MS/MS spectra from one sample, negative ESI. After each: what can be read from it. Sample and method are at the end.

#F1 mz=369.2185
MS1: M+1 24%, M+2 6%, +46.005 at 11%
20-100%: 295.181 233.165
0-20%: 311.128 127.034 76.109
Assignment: Best ion formula, uncertain: C22H29N2O3-. Estimated probability 0.81. Retention 704 s. CE 21.5.
Annotated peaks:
- 295.181 = C19H23N2O-
- 233.165 = C14H21N2O-

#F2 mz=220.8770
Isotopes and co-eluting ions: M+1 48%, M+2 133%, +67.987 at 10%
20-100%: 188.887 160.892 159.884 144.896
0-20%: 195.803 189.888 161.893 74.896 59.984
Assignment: Reads as inorganic or metal-containing ion. Estimated probability 0.80. Retention 705 s. CE 21.5.

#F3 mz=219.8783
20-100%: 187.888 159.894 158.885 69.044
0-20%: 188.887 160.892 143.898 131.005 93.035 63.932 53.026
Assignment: Reads as inorganic or metal-containing ion. Estimated probability 0.80. Retention 705 s. CE 21.5.

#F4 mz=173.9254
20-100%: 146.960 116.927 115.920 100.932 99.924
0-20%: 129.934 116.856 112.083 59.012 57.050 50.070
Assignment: Reads as inorganic or metal-containing ion. Estimated probability 0.80. Retention 705 s. CE 21.5.

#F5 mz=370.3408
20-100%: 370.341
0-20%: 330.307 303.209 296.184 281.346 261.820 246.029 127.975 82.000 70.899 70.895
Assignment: Best ion formula, uncertain: C23H45O3-. The selected precursor is its M+1 isotope peak. The spectrum may be mixed. Retention 705 s. CE 21.5.

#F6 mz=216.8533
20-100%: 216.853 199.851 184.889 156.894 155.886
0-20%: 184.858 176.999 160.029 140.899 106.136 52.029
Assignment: Reads as inorganic or metal-containing ion. Estimated probability 0.80. The spectrum may be mixed. Retention 707 s. CE 21.5.

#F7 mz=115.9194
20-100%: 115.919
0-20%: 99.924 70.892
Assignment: Reads as inorganic or metal-containing ion. A better scan would help confirm this. Estimated probability 0.78. Retention 708 s. CE 21.5.

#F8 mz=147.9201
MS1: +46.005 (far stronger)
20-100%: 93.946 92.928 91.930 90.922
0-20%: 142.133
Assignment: Reads as inorganic or metal-containing ion. Estimated probability 0.80. Retention 708 s. CE 21.5.

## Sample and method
Organism or sample type: Solanum lycopersicum
Mass spectrometer: Thermo Q Exactive Plus Orbitrap
Study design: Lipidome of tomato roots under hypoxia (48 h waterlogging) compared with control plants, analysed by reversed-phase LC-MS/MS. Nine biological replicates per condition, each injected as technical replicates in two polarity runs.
This injection: treatment: hypoxia (48 h waterlogging); material: roots; method: C30 reversed phase, negative mode; strain: Moneymaker; extract: isopropanol/chloroform/methanol lipid extraction
Title: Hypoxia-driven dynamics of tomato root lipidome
